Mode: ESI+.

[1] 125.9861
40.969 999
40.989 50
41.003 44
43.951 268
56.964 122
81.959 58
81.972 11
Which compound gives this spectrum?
Likely inorganic or metal-containing ion. tR 150 s.

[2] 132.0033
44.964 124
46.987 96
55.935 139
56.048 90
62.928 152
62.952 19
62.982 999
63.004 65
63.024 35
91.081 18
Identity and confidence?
Likely inorganic or metal-containing ion. tR 151 s.

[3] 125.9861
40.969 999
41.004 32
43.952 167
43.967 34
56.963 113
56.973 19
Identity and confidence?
Likely inorganic or metal-containing ion. tR 153 s.

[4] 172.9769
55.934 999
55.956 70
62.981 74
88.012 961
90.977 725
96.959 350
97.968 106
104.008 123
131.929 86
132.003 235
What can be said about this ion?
Likely inorganic or metal-containing ion. tR 154 s.

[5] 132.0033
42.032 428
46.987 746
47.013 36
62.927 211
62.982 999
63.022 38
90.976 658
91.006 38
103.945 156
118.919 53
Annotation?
Likely inorganic or metal-containing ion. tR 155 s.

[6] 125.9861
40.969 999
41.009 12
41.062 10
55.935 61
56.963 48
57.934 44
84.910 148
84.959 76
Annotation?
Likely inorganic or metal-containing ion. tR 156 s.

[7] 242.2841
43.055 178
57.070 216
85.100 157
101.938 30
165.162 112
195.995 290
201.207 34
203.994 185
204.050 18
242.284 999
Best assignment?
The ion is C16H36N+. tR 157 s.

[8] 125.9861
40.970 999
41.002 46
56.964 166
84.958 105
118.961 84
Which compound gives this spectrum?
Likely inorganic or metal-containing ion. A better scan would help confirm this. tR 158 s.

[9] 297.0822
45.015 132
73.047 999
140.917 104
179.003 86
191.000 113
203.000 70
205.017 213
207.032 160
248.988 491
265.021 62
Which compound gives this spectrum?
Likely siloxane background ion. tR 160 s.

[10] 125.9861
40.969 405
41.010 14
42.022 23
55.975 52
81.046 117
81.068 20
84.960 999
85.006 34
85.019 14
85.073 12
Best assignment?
Likely inorganic or metal-containing ion. tR 160 s.

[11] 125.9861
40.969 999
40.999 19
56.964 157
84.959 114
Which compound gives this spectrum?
Likely inorganic or metal-containing ion. tR 162 s.

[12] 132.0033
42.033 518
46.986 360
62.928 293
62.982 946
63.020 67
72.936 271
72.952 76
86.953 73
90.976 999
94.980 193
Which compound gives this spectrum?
Likely inorganic or metal-containing ion. tR 164 s.

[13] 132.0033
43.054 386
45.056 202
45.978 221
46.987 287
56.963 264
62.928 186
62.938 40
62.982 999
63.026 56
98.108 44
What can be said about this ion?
Likely inorganic or metal-containing ion. tR 164 s.

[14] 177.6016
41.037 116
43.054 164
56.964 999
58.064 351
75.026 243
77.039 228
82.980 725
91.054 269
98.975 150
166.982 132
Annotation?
No annotation. tR 164 s.

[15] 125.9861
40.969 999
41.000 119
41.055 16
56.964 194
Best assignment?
Likely inorganic or metal-containing ion. tR 167 s.

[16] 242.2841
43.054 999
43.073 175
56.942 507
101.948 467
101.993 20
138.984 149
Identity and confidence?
The ion is C16H36N+. Much of the strong signal is not assigned to this ion. tR 169 s.

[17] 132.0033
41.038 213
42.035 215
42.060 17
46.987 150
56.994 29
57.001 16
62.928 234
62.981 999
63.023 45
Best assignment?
Likely inorganic or metal-containing ion. tR 169 s.

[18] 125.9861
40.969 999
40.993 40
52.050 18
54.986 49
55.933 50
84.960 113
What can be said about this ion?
Likely inorganic or metal-containing ion. tR 169 s.

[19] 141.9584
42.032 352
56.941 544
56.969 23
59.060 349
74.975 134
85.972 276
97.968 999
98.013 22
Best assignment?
Likely inorganic or metal-containing ion. A better scan would help confirm this. tR 170 s.

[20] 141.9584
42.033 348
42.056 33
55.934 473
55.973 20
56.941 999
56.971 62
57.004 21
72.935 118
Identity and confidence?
Likely inorganic or metal-containing ion. tR 170 s.

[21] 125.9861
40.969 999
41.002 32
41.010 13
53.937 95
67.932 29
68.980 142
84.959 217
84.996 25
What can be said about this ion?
Likely inorganic or metal-containing ion. A better scan would help confirm this. tR 171 s.

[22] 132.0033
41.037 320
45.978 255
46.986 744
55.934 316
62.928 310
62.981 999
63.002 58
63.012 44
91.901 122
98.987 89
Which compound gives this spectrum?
Likely inorganic or metal-containing ion. tR 172 s.

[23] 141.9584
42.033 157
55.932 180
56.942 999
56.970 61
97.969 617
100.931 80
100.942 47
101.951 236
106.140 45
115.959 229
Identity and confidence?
Likely inorganic or metal-containing ion. tR 172 s.

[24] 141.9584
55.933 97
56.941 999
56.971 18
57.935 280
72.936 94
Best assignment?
Likely inorganic or metal-containing ion. tR 172 s.

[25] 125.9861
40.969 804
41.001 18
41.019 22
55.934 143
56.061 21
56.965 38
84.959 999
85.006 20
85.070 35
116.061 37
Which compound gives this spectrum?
Likely inorganic or metal-containing ion. tR 173 s.

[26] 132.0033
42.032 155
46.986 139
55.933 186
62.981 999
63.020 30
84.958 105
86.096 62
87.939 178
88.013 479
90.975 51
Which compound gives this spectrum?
Likely inorganic or metal-containing ion. tR 174 s.

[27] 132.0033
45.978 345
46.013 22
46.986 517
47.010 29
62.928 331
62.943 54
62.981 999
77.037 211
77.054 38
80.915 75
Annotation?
Likely inorganic or metal-containing ion. tR 174 s.

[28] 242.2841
43.053 114 = C3H7+
57.069 571 = C4H9+
71.085 487 = C5H11+
85.099 158
97.991 262
98.026 20
98.046 58
113.960 234
113.995 17
242.282 999 = C16H36N+ precursor
Annotation?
The ion is C16H36N+. Class: Organonitrogen compounds. A better scan would help confirm this. tR 174 s.

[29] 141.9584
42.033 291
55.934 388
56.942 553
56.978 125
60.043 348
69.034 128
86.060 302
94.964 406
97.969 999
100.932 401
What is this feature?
Likely inorganic or metal-containing ion. A better scan would help confirm this. tR 174 s.

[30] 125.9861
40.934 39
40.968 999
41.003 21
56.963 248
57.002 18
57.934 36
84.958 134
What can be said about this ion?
Likely inorganic or metal-containing ion. tR 175 s.

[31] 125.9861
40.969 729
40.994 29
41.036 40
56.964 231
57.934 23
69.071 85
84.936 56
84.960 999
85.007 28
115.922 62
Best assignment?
Likely inorganic or metal-containing ion. tR 176 s.

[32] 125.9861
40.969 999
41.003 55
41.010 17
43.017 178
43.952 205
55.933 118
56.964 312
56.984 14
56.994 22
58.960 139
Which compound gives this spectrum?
Likely inorganic or metal-containing ion. tR 176 s.

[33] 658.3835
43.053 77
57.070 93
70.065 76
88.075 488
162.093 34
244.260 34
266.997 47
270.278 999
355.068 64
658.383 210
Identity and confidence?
By mass alone: 88.075 C4H10NO+, 70.065 C4H8N+, 57.070 C4H9+. tR 177 s.

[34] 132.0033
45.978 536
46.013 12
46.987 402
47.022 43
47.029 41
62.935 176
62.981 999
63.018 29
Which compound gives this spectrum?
Likely inorganic or metal-containing ion. tR 178 s.

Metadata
Run type: blank
Data set: Thapsia Chemical Defense
